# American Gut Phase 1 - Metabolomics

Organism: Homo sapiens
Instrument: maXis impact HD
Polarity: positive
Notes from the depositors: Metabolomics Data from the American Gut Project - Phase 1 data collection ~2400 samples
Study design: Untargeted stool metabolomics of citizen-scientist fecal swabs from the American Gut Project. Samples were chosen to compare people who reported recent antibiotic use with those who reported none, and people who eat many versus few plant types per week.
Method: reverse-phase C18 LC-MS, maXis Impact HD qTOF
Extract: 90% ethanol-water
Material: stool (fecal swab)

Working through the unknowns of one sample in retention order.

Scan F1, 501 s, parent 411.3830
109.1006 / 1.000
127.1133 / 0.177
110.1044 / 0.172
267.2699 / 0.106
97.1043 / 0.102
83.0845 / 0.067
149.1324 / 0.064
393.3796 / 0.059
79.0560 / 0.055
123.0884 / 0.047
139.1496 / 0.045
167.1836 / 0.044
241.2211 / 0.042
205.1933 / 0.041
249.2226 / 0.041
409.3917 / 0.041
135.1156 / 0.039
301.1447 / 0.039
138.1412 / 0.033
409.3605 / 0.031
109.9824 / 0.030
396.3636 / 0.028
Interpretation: The ion is C26H51O3+. A better scan would help confirm this.
Assigned peaks: 83.0845 C6H11+ | 109.1006 C8H13+ | 149.1324 C11H17+

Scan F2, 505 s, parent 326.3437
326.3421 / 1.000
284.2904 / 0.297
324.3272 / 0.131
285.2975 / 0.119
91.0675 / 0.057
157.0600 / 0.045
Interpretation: The ion is C21H44NO+. A better scan would help confirm this.

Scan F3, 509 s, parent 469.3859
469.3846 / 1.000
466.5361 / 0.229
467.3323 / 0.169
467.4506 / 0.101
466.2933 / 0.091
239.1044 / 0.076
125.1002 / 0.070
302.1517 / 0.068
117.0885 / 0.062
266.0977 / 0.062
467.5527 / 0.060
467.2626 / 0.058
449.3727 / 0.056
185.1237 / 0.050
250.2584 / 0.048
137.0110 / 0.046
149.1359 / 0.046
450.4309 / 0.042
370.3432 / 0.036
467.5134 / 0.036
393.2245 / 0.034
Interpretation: Ion formula probably C26H54NaO5+. This ion alone may not settle the call.

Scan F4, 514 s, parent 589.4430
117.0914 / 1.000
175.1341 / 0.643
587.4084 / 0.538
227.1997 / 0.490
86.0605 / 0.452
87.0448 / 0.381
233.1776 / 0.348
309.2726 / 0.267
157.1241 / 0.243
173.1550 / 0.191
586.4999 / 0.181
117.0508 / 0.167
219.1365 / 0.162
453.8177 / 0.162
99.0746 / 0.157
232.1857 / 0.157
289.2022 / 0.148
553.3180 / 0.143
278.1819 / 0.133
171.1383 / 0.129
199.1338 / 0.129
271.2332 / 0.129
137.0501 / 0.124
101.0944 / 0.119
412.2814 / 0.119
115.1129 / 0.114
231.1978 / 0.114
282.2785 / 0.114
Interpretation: Ion formula probably C36H61O6+. A better scan would help confirm this.

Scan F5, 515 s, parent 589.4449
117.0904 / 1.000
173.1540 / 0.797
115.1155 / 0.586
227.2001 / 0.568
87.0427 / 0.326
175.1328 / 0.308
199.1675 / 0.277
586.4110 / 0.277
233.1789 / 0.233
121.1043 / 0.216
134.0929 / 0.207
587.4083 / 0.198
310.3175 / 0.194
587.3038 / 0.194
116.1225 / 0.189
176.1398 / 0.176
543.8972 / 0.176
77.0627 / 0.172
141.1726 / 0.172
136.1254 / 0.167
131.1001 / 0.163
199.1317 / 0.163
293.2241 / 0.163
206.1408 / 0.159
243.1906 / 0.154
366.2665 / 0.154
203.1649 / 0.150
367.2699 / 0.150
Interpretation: Ion formula probably C36H61O6+.

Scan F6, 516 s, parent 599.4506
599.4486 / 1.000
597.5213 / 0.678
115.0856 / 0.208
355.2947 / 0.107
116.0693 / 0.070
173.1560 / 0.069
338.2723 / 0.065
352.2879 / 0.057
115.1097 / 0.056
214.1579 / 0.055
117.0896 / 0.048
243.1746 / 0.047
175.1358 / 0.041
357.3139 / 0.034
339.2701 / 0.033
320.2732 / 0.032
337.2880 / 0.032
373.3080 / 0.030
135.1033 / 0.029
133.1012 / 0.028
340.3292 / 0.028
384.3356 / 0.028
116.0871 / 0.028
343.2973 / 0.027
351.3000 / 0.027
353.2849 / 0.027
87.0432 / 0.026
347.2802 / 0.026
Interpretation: Ion formula probably C32H64NaO8+. This ion alone may not settle the call.

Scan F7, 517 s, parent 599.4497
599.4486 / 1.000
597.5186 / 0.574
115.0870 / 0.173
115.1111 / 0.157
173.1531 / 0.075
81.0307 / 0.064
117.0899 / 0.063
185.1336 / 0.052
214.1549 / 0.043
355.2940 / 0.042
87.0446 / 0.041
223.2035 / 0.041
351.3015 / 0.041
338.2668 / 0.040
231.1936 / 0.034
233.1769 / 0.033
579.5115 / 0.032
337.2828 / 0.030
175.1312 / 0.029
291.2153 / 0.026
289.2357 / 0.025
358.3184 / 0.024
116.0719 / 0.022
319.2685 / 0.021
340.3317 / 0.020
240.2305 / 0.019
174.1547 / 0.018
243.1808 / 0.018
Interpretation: Ion formula probably C32H64NaO8+. This ion alone may not settle the call.

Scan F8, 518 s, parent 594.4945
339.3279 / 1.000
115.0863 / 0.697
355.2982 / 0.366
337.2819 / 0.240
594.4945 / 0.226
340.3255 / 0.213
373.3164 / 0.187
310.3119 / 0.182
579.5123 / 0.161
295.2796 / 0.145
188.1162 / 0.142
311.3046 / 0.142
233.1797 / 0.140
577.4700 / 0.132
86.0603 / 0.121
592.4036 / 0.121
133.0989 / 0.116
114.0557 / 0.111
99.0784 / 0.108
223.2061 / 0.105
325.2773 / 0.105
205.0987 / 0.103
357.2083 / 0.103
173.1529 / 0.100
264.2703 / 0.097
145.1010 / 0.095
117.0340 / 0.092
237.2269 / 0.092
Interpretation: Ion formula probably C32H68NO8+. A better scan would help confirm this. Much of the strong signal is not assigned to this ion.
